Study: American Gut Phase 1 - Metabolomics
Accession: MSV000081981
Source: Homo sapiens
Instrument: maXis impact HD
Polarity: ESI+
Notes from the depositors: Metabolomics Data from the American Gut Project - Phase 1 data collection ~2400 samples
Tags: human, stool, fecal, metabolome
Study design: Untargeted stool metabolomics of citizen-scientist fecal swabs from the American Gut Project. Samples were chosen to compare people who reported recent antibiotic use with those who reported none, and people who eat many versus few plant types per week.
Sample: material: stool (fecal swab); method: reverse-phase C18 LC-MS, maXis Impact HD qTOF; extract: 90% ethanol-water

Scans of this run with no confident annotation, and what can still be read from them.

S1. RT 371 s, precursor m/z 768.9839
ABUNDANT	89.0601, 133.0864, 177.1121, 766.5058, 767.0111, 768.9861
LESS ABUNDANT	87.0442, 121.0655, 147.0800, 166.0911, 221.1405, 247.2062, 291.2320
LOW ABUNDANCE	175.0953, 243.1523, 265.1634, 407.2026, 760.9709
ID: By mass alone: 121.0655 C8H9O+, 89.0601 C4H9O2+, 87.0442 C4H7O2+. Commonly read as 89.0601 (polyethylene glycol unit), though other structures fit. No confident formula. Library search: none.

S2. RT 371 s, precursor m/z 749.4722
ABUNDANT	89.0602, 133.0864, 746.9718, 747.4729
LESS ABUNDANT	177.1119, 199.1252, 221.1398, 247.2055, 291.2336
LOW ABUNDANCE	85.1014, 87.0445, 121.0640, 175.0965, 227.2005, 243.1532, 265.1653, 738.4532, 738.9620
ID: By mass alone: 89.0602 C4H9O2+, 87.0445 C4H7O2+, 85.1014 C6H13+. Commonly read as 89.0602 (polyethylene glycol unit), though other structures fit. No confident formula. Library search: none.

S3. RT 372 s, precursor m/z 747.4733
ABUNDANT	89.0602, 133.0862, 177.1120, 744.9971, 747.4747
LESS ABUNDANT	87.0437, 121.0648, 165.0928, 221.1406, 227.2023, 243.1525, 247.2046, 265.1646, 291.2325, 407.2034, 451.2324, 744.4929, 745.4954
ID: By mass alone: 121.0648 C8H9O+, 89.0602 C4H9O2+, 87.0437 C4H7O2+. Commonly read as 89.0602 (polyethylene glycol unit), though other structures fit. No confident formula. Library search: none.

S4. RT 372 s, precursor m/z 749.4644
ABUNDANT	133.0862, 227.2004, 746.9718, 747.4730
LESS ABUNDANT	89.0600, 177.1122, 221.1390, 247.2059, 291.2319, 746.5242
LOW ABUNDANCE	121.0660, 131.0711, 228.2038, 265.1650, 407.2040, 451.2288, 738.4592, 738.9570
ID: By mass alone: 89.0600 C4H9O2+. Commonly read as 89.0600 (polyethylene glycol unit), though other structures fit. No confident formula. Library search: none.

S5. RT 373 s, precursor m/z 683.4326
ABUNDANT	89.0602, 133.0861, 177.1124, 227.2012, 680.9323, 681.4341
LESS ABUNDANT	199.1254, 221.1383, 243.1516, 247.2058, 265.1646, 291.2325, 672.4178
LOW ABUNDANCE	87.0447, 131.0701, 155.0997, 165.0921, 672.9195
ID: Ion formula probably C35H64NaO11+. Confidence 0.51.
Structure candidates for C35H64O11 [M+Na]+, most likely first: CCCCCCCCCc1ccc(OCCOCCOCCOCCOCCOCCOCCOCCOCCOCCO)cc1, p=0.38; none of these, p=0.62
Fragment ions: 87.0447 = C4H7O2+; 89.0602 = C4H9O2+; 131.0701 = C6H11O3+; 177.1124 = C8H17O4+; 221.1383 = C10H21O5+; 227.2012 = C14H27O2+; 247.2058 = C17H27O+; 265.1646 = C12H25O6+; 291.2325 = C19H31O2+

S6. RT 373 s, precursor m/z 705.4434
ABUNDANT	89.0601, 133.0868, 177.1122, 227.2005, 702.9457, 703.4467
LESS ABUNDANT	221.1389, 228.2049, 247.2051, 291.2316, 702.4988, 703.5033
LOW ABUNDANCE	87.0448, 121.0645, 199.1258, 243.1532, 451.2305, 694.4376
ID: By mass alone: 89.0601 C4H9O2+, 87.0448 C4H7O2+. Commonly read as 89.0601 (polyethylene glycol unit), though other structures fit. No confident formula. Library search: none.

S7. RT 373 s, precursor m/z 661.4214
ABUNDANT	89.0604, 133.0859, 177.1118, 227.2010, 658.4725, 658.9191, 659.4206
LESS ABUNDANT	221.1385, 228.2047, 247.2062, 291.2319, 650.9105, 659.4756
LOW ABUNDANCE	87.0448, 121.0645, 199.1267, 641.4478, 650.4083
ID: By mass alone: 89.0604 C4H9O2+, 87.0448 C4H7O2+. Commonly read as 89.0604 (polyethylene glycol unit), though other structures fit. No confident formula. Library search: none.

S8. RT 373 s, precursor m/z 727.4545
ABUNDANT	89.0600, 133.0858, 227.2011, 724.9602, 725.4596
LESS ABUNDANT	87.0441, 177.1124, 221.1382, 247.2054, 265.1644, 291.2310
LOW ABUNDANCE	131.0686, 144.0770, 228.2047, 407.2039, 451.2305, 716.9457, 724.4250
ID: By mass alone: 89.0600 C4H9O2+, 87.0441 C4H7O2+. Commonly read as 89.0600 (polyethylene glycol unit), though other structures fit. No confident formula. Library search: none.
